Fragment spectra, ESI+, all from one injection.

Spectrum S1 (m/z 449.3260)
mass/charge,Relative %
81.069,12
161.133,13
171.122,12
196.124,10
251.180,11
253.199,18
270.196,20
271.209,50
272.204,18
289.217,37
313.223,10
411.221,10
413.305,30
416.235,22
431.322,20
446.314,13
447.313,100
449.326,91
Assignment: Tentative composition C27H45O5+. RT 6.1 min.

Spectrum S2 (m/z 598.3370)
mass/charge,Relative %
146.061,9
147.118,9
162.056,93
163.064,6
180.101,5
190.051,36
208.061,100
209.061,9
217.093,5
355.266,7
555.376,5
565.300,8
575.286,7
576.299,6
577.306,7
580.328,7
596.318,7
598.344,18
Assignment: Small ions: 147.118 C11H15+. Ranked ion formulas (unconfirmed): C32H49NNaO8+, score 0.27. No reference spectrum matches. RT 6.0 min.

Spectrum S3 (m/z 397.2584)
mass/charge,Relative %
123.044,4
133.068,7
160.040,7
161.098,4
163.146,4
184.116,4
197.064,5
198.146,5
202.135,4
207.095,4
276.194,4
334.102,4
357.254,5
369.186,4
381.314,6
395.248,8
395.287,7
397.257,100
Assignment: Tentative composition C22H37O6+. Another ion of the same compound would help confirm this. RT 6.0 min.

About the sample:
Sample origin: Mus musculus
MS platform: maXis
Preparation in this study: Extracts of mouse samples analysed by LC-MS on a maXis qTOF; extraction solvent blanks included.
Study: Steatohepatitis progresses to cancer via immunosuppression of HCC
Keywords: HCC, NAFLD, NASH
